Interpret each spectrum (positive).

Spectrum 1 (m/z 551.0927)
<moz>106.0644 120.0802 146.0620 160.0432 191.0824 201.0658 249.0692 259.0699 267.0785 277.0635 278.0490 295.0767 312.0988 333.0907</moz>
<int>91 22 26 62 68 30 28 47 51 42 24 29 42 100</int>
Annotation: Small ions: 120.0802 C8H10N+, 106.0644 C7H8N+. RT 1.9 min.

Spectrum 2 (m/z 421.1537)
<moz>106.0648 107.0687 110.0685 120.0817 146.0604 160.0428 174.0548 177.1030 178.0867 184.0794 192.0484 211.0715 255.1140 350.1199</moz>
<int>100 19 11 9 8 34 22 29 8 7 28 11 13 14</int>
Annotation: Tentatively CC(N)C(=O)NC(C(=O)NC1C(=O)N2C1SC(C)(C)C2C(=O)O)c1ccccc1 or a related isomer (C19H24N4O5S, [M+H]+). (p = 0.50). RT 2.0 min.
Ranked candidates for C19H24N4O5S [M+H]+: CC(N)C(=O)NC(C(=O)NC1C(=O)N2C1SC(C)(C)C2C(=O)O)c1ccccc1 40% | other 60%
Assigned peaks: 255.1140: C15H15N2O2+ | 211.0715: C9H11N2O4+ | 192.0484: C10H10NOS+ | 184.0794: C9H14NOS+ | 178.0867: C10H12NO2+ | 177.1030: C10H13N2O+ | 174.0548: C10H8NO2+ | 160.0428: C6H10NO2S+ | 146.0604: C9H8NO+ | 120.0817: C8H10N+ | 106.0648: C7H8N+

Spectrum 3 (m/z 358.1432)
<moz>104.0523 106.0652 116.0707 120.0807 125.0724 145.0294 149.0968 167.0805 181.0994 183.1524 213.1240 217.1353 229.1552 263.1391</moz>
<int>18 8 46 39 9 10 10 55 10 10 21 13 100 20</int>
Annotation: Likely formula C15H23N3O5S ([M+H]+, ion C15H24N3O5S+). A better scan would help confirm this. (p = 0.71). RT 1.9 min.
Assigned peaks: 263.1391: C14H19N2O3+ (CH5NO2S lost) | 229.1552: C11H21N2O3+ | 213.1240: C10H17N2O3+ | 181.0994: C6H17N2O2S+ | 167.0805: C8H11N2O2+ | 149.0968: C10H13O+ | 120.0807: C8H10N+ | 116.0707: C5H10NO2+ | 106.0652: C7H8N+ | 104.0523: C4H10NS+

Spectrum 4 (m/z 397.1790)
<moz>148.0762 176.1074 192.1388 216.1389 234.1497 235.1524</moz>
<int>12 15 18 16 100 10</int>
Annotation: Best ion formula, uncertain: C19H29N2O5S+. (p = 0.56). RT 2.0 min.
Assigned peaks: 234.1497: C14H20NO2+ | 216.1389: C14H18NO+ | 192.1388: C12H18NO+ | 176.1074: C11H14NO+ | 148.0762: C9H10NO+

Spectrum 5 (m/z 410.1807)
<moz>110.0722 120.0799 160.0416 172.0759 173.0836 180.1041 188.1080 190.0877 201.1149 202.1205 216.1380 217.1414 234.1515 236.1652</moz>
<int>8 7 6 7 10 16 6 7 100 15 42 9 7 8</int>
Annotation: Best ion formula, uncertain: C20H28NO8+. A better scan would help confirm this. (p = 0.71). RT 2.0 min.
Assigned peaks: 236.1652: C14H22NO2+ | 216.1380: C14H18NO+ | 201.1149: C13H15NO+• | 188.1080: C12H14NO+ | 172.0759: C11H10NO+ | 120.0799: C8H10N+

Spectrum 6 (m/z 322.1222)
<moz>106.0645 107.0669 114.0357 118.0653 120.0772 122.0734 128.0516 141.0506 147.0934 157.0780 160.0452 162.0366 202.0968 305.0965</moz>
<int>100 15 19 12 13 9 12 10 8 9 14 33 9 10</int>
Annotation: Best ion formula, uncertain: C15H20N3O3S+. (p = 0.66). RT 1.8 min.
Assigned peaks: 305.0965: C15H17N2O3S+ (NH3 lost) | 202.0968: C11H12N3O+ | 162.0366: C9H8NS+ | 120.0772: C3H10N3O2+ | 118.0653: C8H8N+ | 106.0645: C7H8N+

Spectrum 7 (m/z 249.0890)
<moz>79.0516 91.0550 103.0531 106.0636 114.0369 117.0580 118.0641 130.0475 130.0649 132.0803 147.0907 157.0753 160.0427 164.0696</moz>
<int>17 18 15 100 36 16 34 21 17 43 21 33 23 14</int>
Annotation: Small ions: 157.0753 C10H9N2+, 132.0803 C9H10N+, 130.0649 C9H8N+, 91.0550 C7H7+. RT 1.8 min.

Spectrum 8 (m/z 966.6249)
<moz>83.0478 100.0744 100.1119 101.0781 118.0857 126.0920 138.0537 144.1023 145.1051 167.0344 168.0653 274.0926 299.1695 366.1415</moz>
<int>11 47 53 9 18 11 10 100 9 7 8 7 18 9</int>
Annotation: Small ions: 144.1023 C7H14NO2+, 126.0920 C7H12NO+, 118.0857 C5H12NO2+, 100.1119 C6H14N+. RT 1.8 min.

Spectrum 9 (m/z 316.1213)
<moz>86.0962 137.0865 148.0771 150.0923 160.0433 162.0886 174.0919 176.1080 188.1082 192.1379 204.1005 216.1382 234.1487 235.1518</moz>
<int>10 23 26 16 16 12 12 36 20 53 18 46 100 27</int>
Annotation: Small ions: 150.0923 C9H12NO+, 86.0962 C5H12N+. RT 1.9 min.

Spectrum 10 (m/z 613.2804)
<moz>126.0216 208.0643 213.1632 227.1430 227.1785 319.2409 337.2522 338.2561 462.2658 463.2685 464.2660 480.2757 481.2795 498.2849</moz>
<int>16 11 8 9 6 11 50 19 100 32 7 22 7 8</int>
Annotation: Tentatively 3-Sulfocholyltaurine, CC(CCC(=O)NCCS(=O)(=O)O)C1CCC2C3C(O)CC4CC(OS(=O)(=O)O)CCC4(C)C3CC(O)C12C or a related isomer (C26H45NO10S2, [M+NH4]+). (p = 0.52). RT 2.1 min.
Ranked candidates for C26H45NO10S2 [M+NH4]+: 3-Sulfocholyltaurine, CC(CCC(=O)NCCS(=O)(=O)O)C1CCC2C3C(O)CC4CC(OS(=O)(=O)O)CCC4(C)C3CC(O)C12C 28% | CC(CCC(=O)NCCS(=O)(=O)O)C1CCC2C3C(OS(=O)(=O)O)CC4CC(O)CCC4(C)C3CC(O)C12C 14% | CC(CCC(=O)NCCS(=O)(=O)O)C1CCC2C3C(O)CC4CC(O)CCC4(C)C3CC(OS(=O)(=O)O)C12C (in silico) 3% | other 55%
Assigned peaks: 227.1785: C17H23+ | 227.1430: C16H19O+ | 213.1632: C16H21+ | 208.0643: C7H14NO4S+ | 126.0216: C2H8NO3S+

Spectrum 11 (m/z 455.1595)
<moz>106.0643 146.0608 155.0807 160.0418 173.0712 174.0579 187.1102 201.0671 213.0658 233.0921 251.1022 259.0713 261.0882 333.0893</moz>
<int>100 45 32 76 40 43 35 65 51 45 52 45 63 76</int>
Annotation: Likely formula C19H26N4O7S ([M+H]+, ion C19H27N4O7S+). (p = 0.81). RT 1.8 min.
Ranked candidates for C19H26N4O7S [M+H]+: CC1(C)SC(C(NC(=O)C(N)c2ccccc2)C(=O)NC(CO)C(=O)O)NC1C(=O)O (in silico) 15% | other 85%
Assigned peaks: 333.0893: C16H17N2O4S+ | 261.0882: C13H13N2O4+ | 251.1022: C12H15N2O4+ | 233.0921: C12H13N2O3+ | 187.1102: C11H13N3+• | 174.0579: C7H12NO2S+ | 173.0712: C10H9N2O+ | 160.0418: C6H10NO2S+ | 155.0807: C7H11N2O2+ | 146.0608: C9H8NO+ | 106.0643: C7H8N+

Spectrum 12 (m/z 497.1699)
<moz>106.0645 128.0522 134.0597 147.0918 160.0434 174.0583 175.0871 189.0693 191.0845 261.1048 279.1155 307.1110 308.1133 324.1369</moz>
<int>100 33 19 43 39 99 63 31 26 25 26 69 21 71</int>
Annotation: Reads as calcium adduct ion (CaC17H35N3O9S+). (p = 0.57). RT 1.8 min.

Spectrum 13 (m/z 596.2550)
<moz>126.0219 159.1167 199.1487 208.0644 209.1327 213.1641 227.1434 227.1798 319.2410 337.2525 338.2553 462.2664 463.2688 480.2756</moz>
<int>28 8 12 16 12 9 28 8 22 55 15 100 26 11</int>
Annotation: Tentatively 3-Sulfocholyltaurine, CC(CCC(=O)NCCS(=O)(=O)O)C1CCC2C3C(O)CC4CC(OS(=O)(=O)O)CCC4(C)C3CC(O)C12C or a related isomer (C26H45NO10S2, [M+H]+). Likely class: Steroids and steroid derivatives. (p = 0.53). RT 2.1 min.
Ranked candidates for C26H45NO10S2 [M+H]+: 3-Sulfocholyltaurine, CC(CCC(=O)NCCS(=O)(=O)O)C1CCC2C3C(O)CC4CC(OS(=O)(=O)O)CCC4(C)C3CC(O)C12C 40% | CC(CCC(=O)NCCS(=O)(=O)O)C1CCC2C3C(OS(=O)(=O)O)CC4CC(O)CCC4(C)C3CC(O)C12C 13% | CC(CCC(=O)NCCS(=O)(=O)O)C1CCC2C3C(OS(=O)(=O)O)C(O)C4CC(O)CCC4(C)C3CCC12C 6% | other 41%
Assigned peaks: 337.2525: C24H33O+ | 319.2410: C24H31+ | 227.1798: C17H23+ | 227.1434: C16H19O+ | 213.1641: C16H21+ | 209.1327: C16H17+ | 208.0644: C7H14NO4S+ | 199.1487: C15H19+ | 159.1167: C12H15+ | 126.0219: C2H8NO3S+

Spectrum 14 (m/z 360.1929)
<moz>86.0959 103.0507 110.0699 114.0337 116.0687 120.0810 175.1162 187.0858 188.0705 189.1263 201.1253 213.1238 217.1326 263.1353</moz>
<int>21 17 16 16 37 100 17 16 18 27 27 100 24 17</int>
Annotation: Likely formula C19H25N3O4 ([M+H]+, ion C19H26N3O4+). A better scan would help confirm this. (p = 0.73). RT 1.9 min.
Ranked candidates for C19H25N3O4 [M+H]+: Phe-Pro-Pro, NC(Cc1ccccc1)C(=O)N1CCCC1C(=O)N1CCCC1C(=O)O 17% | Pro-Phe-Pro, O=C(NC(Cc1ccccc1)C(=O)N1CCCC1C(=O)O)C1CCCN1 15% | other 68%
Assigned peaks: 217.1326: C13H17N2O+ | 213.1238: C10H17N2O3+ | 201.1253: C12H15N3+• | 188.0705: C11H10NO2+ | 187.0858: C11H11N2O+ | 120.0810: C8H10N+ | 103.0507: C3H7N2O2+ | 86.0959: C5H12N+

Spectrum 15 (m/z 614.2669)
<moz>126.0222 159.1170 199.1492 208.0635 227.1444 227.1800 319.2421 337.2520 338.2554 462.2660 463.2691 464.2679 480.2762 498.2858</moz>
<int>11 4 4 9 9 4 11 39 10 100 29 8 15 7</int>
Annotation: Best ion formula, uncertain: C26H48NO11S2+. This ion alone may not settle the call. (p = 0.74). RT 2.1 min.
Assigned peaks: 337.2520: C24H33O+ | 319.2421: C24H31+ | 227.1800: C17H23+ | 208.0635: C7H14NO4S+ | 199.1492: C15H19+ | 159.1170: C12H15+ | 126.0222: C2H8NO3S+

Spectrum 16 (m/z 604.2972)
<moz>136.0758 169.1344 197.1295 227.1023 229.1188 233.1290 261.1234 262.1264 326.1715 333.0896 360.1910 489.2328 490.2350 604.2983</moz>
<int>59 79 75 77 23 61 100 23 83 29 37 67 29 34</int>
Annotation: Likely beta-casochemotide-1, CC(C)C(NC(=O)C1CCCN1C(=O)C(N)Cc1ccc(O)cc1)C(=O)NC(CCC(=O)O)C(=O)N1CCCC1C(=O)O or a close isomer (C29H41N5O9, [M+H]+). Likely class: Polypeptides. (p = 0.72). RT 1.9 min.
Ranked candidates for C29H41N5O9 [M+H]+: beta-casochemotide-1, CC(C)C(NC(=O)C1CCCN1C(=O)C(N)Cc1ccc(O)cc1)C(=O)NC(CCC(=O)O)C(=O)N1CCCC1C(=O)O 72% | other 28%
Assigned peaks: 604.2983: C29H42N5O9+ (precursor) | 489.2328: C24H33N4O7+ | 360.1910: C19H26N3O4+ | 333.0896: C10H15N5O8+• | 326.1715: C15H24N3O5+ | 261.1234: C14H17N2O3+ | 233.1290: C13H17N2O2+ | 229.1188: C10H17N2O4+ | 227.1023: C10H15N2O4+ | 197.1295: C10H17N2O2+ | 169.1344: C9H17N2O+ | 136.0758: C8H10NO+

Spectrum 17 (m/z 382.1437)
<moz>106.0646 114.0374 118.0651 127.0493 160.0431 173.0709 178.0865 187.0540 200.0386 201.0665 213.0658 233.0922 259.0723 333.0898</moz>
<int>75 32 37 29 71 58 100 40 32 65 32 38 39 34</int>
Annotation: Likely formula C17H23N3O5S ([M+H]+, ion C17H24N3O5S+). Likely class: Carboxylic acids and derivatives. A better scan would help confirm this. (p = 0.79). RT 2.0 min.
Assigned peaks: 333.0898: C16H17N2O4S+ (CH7NO lost) | 259.0723: C13H11N2O4+ | 233.0922: C12H13N2O3+ | 213.0658: C12H9N2O2+ | 201.0665: C11H9N2O2+ | 200.0386: C8H10NO3S+ | 178.0865: C10H12NO2+ | 173.0709: C10H9N2O+ | 160.0431: C6H10NO2S+ | 127.0493: C5H7N2O2+ | 118.0651: C8H8N+ | 114.0374: C5H8NS+ | 106.0646: C7H8N+

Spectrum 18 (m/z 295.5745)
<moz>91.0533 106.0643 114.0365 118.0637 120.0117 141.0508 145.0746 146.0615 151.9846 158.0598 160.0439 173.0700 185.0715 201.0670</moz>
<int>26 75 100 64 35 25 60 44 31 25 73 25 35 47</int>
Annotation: Small ions: 91.0533 C7H7+. RT 1.7 min.

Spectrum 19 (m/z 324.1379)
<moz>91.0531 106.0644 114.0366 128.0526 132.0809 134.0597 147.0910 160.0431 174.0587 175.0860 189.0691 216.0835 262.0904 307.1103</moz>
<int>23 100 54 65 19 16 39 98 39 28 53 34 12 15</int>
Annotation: [M+H]+ of C15H21N3O3S, probably CC1(C)SC(CNC(=O)C(N)c2ccccc2)NC1C(=O)O. (p = 0.78). RT 1.8 min.
Ranked candidates for C15H21N3O3S [M+H]+: CC1(C)SC(CNC(=O)C(N)c2ccccc2)NC1C(=O)O 78% | other 22%
Assigned peaks: 307.1103: C15H19N2O3S+ (NH3 lost) | 262.0904: C14H16NO2S+ (CH6N2O lost) | 216.0835: C13H14NS+ | 189.0691: C7H13N2O2S+ | 175.0860: C10H11N2O+ | 174.0587: C7H12NO2S+ | 160.0431: C6H10NO2S+ | 147.0910: C9H11N2+ | 134.0597: C8H8NO+ | 132.0809: C9H10N+ | 128.0526: C6H10NS+ | 114.0366: C5H8NS+ | 106.0644: C7H8N+

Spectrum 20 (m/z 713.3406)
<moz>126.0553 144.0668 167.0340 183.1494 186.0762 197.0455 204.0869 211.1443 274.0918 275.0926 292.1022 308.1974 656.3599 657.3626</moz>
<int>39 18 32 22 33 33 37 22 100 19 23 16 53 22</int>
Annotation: Small ions: 126.0553 C6H8NO2+. RT 1.8 min.

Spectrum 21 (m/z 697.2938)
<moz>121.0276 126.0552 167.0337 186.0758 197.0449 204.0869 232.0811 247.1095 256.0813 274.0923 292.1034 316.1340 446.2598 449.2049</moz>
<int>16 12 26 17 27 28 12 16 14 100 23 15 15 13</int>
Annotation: Small ions: 126.0552 C6H8NO2+. RT 1.7 min.

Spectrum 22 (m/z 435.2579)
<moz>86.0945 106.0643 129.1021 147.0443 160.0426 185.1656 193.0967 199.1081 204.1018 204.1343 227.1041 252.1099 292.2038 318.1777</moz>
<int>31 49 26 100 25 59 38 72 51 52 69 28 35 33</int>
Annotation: Small ions: 106.0643 C7H8N+. RT 1.9 min.

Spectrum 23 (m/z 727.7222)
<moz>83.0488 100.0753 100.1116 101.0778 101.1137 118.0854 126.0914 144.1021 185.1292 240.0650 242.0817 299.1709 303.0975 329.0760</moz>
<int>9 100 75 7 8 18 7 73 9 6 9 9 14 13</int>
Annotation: Small ions: 144.1021 C7H14NO2+, 118.0854 C5H12NO2+, 100.1116 C6H14N+. RT 1.8 min.

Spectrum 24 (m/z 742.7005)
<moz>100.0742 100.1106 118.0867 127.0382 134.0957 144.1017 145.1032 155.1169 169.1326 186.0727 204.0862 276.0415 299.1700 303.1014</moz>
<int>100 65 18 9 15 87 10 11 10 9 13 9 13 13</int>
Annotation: Small ions: 134.0957 C9H12N+, 118.0867 C5H12NO2+. RT 1.7 min.

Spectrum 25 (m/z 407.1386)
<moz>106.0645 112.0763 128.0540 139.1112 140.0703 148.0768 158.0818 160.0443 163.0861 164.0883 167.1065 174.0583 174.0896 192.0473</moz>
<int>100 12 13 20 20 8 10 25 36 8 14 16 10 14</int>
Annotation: Tentatively CC1(C)SC2C(NC(=O)C(NC(=O)CN)c3ccccc3)C(=O)N2C1C(=O)O or a related isomer (C18H22N4O5S, [M+H]+). (p = 0.51). RT 1.9 min.
Ranked candidates for C18H22N4O5S [M+H]+: CC1(C)SC2C(NC(=O)C(NC(=O)CN)c3ccccc3)C(=O)N2C1C(=O)O 38% | CNC(=O)NC(C(=O)NC1C(=O)N2C1SC(C)(C)C2C(=O)O)c1ccccc1 7% | other 55%
Assigned peaks: 192.0473: C10H10NOS+ | 174.0583: C7H12NO2S+ | 167.1065: C10H15O2+ | 163.0861: C9H11N2O+ | 158.0818: C7H12NO3+ | 140.0703: C7H10NO2+ | 139.1112: C9H15O+ | 112.0763: C6H10NO+ | 106.0645: C7H8N+

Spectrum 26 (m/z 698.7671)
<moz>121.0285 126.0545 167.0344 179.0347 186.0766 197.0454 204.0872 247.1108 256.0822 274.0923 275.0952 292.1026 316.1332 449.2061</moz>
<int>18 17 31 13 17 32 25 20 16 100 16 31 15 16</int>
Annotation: Unknown. RT 1.7 min.

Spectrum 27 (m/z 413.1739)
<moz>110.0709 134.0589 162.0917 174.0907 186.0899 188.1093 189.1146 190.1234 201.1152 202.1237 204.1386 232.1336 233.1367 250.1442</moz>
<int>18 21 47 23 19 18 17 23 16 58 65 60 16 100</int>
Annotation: Best ion formula, uncertain: C19H29N2O6S+. A better scan would help confirm this. (p = 0.78). RT 2.0 min.
Assigned peaks: 250.1442: C14H20NO3+ | 232.1336: C14H18NO2+ | 204.1386: C13H18NO+ | 202.1237: C13H16NO+ | 201.1152: C13H15NO+• | 190.1234: C12H16NO+ | 189.1146: C12H15NO+• | 188.1093: C9H18NOS+ | 174.0907: C11H12NO+ | 162.0917: C10H12NO+

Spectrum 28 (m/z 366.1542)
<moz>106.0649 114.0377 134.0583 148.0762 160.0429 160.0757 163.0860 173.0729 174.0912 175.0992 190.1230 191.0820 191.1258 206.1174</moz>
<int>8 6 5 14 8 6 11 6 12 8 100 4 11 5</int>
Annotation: Best ion formula, uncertain: C18H24NO7+. (p = 0.71). RT 1.7 min.
Ranked candidates for C18H23NO7 [M+H]+: CC(C)CC1=CC2C(OC(=O)C3OC(O)(CO)C(O)C3O)=CN=C2C=C1 11% | other 89%
Assigned peaks: 206.1174: C12H16NO2+ | 190.1230: C12H16NO+ | 174.0912: C11H12NO+ | 160.0757: C10H10NO+ | 148.0762: C9H10NO+ | 106.0649: C7H8N+

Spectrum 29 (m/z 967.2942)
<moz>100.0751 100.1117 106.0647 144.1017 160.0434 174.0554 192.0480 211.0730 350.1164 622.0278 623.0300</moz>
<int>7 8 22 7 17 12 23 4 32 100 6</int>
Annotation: Small ions: 106.0647 C7H8N+, 100.1117 C6H14N+. RT 1.8 min.

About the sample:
Organism or sample type: Mus musculus
Mass spectrometer: impact
Study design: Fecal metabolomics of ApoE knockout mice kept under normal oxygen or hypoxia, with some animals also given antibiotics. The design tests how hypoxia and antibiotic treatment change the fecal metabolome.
Genotype: ApoE knockout
Material: feces
Study: ApoE-Knockout Mice Hypoxia Antibiotics
